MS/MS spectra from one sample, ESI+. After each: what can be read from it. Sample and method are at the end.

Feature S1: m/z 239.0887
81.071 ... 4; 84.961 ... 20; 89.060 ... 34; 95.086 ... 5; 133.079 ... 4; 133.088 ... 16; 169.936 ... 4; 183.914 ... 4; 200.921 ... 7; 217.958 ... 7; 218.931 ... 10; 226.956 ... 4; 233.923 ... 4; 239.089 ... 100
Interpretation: Reads as inorganic or metal-containing ion. A better scan would help confirm this. Confidence 0.78. Retention time: 28 s.

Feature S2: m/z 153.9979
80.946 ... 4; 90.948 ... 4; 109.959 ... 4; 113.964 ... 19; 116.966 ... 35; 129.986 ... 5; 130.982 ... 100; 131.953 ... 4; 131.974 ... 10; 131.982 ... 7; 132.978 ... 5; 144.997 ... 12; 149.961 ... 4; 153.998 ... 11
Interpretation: Reads as inorganic or metal-containing ion. Confidence 0.80. Retention time: 28 s.

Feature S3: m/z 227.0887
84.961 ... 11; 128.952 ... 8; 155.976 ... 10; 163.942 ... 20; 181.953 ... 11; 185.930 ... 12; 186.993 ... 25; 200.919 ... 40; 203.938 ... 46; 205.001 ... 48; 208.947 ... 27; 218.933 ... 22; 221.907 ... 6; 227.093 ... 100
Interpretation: Reads as inorganic or metal-containing ion. A better scan would help confirm this. Confidence 0.78. Retention time: 29 s.

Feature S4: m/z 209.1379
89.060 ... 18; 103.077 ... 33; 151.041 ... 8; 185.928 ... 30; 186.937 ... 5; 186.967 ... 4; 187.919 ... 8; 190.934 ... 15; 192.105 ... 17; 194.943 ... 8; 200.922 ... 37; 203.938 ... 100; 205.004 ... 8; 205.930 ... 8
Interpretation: The ion is C9H21O5+. Much of the strong signal is not assigned to this ion. Retention time: 30 s.

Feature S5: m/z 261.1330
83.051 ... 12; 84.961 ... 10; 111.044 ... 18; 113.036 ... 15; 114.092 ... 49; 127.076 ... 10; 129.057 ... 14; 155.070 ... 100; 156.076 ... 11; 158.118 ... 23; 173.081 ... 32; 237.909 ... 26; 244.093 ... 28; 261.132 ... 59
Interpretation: Likely magnesium adduct ion: MgC12H19N3O2+. Confidence 0.65. Retention time: 31 s.

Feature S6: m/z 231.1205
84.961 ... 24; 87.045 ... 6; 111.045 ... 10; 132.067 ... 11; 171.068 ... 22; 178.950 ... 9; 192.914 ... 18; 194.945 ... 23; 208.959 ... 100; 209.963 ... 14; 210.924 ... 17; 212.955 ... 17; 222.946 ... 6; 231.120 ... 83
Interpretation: Ion formula probably C9H20NaO5+. This ion alone may not settle the call. Much of the strong signal is not assigned to this ion. Retention time: 32 s.

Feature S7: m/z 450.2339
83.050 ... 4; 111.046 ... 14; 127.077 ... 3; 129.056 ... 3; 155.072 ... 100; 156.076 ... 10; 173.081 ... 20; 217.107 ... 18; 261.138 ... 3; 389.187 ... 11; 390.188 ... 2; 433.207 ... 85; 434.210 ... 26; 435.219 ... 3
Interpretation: Ion formula probably C20H36NO10+. A better scan would help confirm this. Retention time: 33 s.

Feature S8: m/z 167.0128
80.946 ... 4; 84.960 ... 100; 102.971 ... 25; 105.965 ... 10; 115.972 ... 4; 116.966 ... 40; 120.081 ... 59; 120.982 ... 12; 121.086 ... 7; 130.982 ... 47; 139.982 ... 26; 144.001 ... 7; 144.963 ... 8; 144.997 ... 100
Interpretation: Reads as inorganic or metal-containing ion. Confidence 0.80. Retention time: 34 s.

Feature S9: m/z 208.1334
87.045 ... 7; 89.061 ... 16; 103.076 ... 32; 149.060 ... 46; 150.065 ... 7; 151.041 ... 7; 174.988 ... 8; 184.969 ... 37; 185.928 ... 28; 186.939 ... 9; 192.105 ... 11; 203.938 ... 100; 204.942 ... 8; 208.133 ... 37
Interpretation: Ion formula probably C12H18NO2+. Much of the strong signal is not assigned to this ion. Retention time: 35 s.

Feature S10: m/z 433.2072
83.050 ... 7 <C5H7O+>; 101.060 ... 2; 111.044 ... 14 <C6H7O2+>; 113.060 ... 2; 127.075 ... 3; 129.055 ... 4 <C6H9O3+>; 155.070 ... 100 <C8H11O3+>; 156.074 ... 9; 173.081 ... 22 <C8H13O4+>; 217.107 ... 14 <C10H17O5+>; 345.154 ... 2; 389.180 ... 8 <C18H29O9+ loss of C2H4O>; 390.184 ... 2; 433.206 ... 33 <precursor>
Interpretation: Tentatively 1,4,7,14,17,20-hexaoxacyclohexacosane-8,13,21,26-tetrone, O=C1CCCCC(=O)OCCOCCOC(=O)CCCCC(=O)OCCOCCO1 (C20H32O10, [M+H]+). Confidence 0.67. Retention time: 35 s.
Ranked candidates for C20H32O10 [M+H]+: 1,4,7,14,17,20-hexaoxacyclohexacosane-8,13,21,26-tetrone, O=C1CCCCC(=O)OCCOCCOC(=O)CCCCC(=O)OCCOCCO1 (67%); not listed (33%)

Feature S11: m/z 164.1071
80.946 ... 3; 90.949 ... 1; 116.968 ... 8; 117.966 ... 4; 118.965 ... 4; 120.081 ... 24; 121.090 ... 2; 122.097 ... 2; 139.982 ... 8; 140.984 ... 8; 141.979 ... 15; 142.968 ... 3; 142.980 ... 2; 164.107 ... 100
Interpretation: Ion formula probably C10H14NO+. The call may need more than this one scan. Retention time: 35 s.

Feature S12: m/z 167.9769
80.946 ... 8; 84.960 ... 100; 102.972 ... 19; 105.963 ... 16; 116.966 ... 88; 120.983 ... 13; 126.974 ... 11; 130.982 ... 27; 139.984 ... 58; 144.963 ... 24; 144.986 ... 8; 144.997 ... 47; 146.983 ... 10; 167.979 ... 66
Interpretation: Reads as inorganic or metal-containing ion. Confidence 0.80. Retention time: 36 s.

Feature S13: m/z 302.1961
81.071 ... 1; 84.081 ... 3; 85.065 ... 4 <C5H9O+>; 102.092 ... 2; 123.117 ... 3; 145.049 ... 17 <C6H9O4+ (*CCOC(=O)CCC(=O)O)>; 162.076 ... 23 <C6H12NO4+>; 163.079 ... 2; 202.107 ... 84 <C9H16NO4+>; 203.111 ... 10; 208.882 ... 2; 226.894 ... 2; 246.133 ... 2; 302.196 ... 100 <precursor>
Interpretation: Likely CC1(C)CC(O)CC(C)(C)N1CCOC(=O)CCC(=O)O (C15H27NO5, [M+H]+). Confidence 0.73. Retention time: 37 s.
Ranked candidates for C15H27NO5 [M+H]+: CC1(C)CC(O)CC(C)(C)N1CCOC(=O)CCC(=O)O (73%); not listed (27%)

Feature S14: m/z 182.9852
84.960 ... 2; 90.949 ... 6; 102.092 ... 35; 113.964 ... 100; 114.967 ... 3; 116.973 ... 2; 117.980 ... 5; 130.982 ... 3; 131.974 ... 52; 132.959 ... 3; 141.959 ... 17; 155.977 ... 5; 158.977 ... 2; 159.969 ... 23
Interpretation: Reads as inorganic or metal-containing ion. Confidence 0.80. Retention time: 38 s.

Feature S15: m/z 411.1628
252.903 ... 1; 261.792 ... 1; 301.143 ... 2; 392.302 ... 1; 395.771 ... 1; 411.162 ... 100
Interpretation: Ion formula probably C18H28NaO9+. This ion alone may not settle the call. Retention time: 41 s.

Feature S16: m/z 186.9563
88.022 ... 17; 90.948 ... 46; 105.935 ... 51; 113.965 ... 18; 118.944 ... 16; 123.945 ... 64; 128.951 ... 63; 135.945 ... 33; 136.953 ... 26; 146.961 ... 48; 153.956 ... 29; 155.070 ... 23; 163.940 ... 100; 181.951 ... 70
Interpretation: Reads as inorganic or metal-containing ion. Confidence 0.80. Retention time: 42 s.

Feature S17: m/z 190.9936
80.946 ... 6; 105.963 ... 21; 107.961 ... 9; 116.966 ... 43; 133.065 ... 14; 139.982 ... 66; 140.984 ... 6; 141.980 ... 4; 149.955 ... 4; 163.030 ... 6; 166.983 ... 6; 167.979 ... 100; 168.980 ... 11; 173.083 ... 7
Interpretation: Reads as inorganic or metal-containing ion. Confidence 0.80. Retention time: 45 s.

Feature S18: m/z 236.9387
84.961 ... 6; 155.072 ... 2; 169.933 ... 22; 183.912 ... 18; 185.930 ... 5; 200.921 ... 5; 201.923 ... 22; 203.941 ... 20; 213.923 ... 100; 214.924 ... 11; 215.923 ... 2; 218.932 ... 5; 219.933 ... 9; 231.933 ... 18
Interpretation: Reads as inorganic or metal-containing ion. Confidence 0.80. Retention time: 49 s.

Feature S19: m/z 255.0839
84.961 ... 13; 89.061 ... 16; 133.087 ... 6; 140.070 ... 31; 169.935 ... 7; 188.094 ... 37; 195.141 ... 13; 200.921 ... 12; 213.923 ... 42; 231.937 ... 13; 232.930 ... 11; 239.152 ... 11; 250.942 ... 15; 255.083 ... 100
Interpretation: Small ions: 133.087 C6H13O3+, 89.061 C4H9O2+. Possible markers: 133.087 (polyethylene glycol unit), 89.061 (polyethylene glycol unit). Retention time: 56 s.

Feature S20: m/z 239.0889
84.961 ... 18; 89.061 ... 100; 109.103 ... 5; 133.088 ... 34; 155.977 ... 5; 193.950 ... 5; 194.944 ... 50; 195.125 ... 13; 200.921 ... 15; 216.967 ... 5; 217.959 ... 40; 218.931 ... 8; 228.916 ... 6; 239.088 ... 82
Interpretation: Ion formula probably C10H16NaO5+. This ion alone may not settle the call. Retention time: 56 s.

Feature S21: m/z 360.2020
84.082 ... 5 <C5H10N+>; 85.066 ... 3; 99.045 ... 2; 102.093 ... 2; 102.900 ... 1; 123.118 ... 2; 144.067 ... 1; 203.055 ... 23 <C8H11O6+>; 220.082 ... 18 <C8H14NO6+>; 260.087 ... 6; 260.113 ... 91 <C11H18NO6+>; 261.116 ... 12; 286.134 ... 1; 360.201 ... 100 <precursor>
Interpretation: Ion formula probably C17H30NO7+. A better scan would help confirm this. Confidence 0.82. Retention time: 57 s.

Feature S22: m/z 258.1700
81.070 ... 7 <C6H9+>; 84.082 ... 4 <C5H10N+>; 84.961 ... 1; 87.045 ... 3 <C4H7O2+>; 95.087 ... 1 <C7H11+>; 123.117 ... 27 <C9H15+>; 124.122 ... 3; 140.070 ... 3 <C7H10NO2+>; 140.145 ... 4 <C9H18N+>; 155.070 ... 4 <C8H11O3+>; 215.094 ... 2; 234.955 ... 3; 253.885 ... 2; 258.170 ... 100 <precursor>
Interpretation: Ion formula probably C13H24NO4+. Confidence 0.71. Retention time: 58 s.
Ranked candidates for C13H23NO4 [M+H]+: 4-oxo-4-(2,2,6,6-tetramethylpiperidin-4-yl)oxybutanoic acid, CC1(C)CC(OC(=O)CCC(=O)O)CC(C)(C)N1 (17%); not listed (83%)

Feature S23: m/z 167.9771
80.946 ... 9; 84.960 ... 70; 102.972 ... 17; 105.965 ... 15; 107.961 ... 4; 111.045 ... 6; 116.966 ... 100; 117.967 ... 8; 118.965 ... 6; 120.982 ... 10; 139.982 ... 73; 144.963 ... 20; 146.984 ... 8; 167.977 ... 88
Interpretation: Reads as inorganic or metal-containing ion. Confidence 0.80. Retention time: 58 s.

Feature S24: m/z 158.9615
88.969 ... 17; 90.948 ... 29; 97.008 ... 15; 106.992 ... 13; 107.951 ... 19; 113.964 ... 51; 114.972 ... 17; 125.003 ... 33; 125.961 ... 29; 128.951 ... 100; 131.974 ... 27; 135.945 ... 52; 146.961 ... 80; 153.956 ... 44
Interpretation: Reads as inorganic or metal-containing ion. Confidence 0.80. Retention time: 60 s.

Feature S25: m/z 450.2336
83.050 ... 4; 90.977 ... 3; 111.046 ... 11 <C6H7O2+>; 155.070 ... 100 <C8H11O3+>; 156.075 ... 10; 173.081 ... 21 <C8H13O4+>; 217.111 ... 16 <C13H15NO2+•>; 229.900 ... 3; 389.187 ... 12; 433.152 ... 5; 433.206 ... 86 <C20H33O10+ loss of NH3>; 434.212 ... 25; 435.219 ... 3; 447.895 ... 3
Interpretation: Likely 1,4,7,14,17,20-hexaoxacyclohexacosane-8,13,21,26-tetrone, O=C1CCCCC(=O)OCCOCCOC(=O)CCCCC(=O)OCCOCCO1 (C20H32O10, [M+NH4]+). Confidence 0.73. Retention time: 61 s.
Ranked candidates for C20H32O10 [M+NH4]+: 1,4,7,14,17,20-hexaoxacyclohexacosane-8,13,21,26-tetrone, O=C1CCCCC(=O)OCCOCCOC(=O)CCCCC(=O)OCCOCCO1 (73%); not listed (27%)

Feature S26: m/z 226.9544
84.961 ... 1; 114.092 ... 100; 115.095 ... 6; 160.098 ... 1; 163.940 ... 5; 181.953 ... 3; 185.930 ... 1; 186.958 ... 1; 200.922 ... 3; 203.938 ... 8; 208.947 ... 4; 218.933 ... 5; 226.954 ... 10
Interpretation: Reads as inorganic or metal-containing ion. Confidence 0.80. Retention time: 62 s.

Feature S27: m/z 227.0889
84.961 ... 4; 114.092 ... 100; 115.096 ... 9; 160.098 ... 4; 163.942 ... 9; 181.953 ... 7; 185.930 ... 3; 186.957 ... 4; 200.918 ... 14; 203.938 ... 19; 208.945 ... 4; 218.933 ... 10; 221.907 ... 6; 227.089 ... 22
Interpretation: Ion formula probably C10H12N4NaO+. This ion alone may not settle the call. Retention time: 65 s.

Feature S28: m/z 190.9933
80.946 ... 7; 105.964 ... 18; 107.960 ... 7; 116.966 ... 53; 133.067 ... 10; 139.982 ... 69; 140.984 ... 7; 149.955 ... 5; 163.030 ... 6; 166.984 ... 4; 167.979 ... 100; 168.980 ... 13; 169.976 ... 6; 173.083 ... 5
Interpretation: Reads as inorganic or metal-containing ion. Confidence 0.80. Retention time: 73 s.

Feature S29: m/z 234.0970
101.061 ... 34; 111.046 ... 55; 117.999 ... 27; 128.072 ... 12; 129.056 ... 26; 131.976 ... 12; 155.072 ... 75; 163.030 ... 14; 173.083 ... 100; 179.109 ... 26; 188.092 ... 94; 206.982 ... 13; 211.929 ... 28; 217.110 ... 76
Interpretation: Ion formula probably C9H16NO6+. The call may need more than this one scan. Retention time: 74 s.

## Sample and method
Source: Homo sapiens
Instrument: Q Exactive
Study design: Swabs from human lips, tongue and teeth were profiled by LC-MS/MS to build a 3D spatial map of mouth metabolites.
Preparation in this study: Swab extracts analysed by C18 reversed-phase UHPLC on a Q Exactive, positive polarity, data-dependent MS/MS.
Method: C18 RP-UHPLC, Q Exactive, positive mode
Material: mouth swab
Study: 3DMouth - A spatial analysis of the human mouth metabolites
Keywords: Human, Swab, Mouth, Teeth
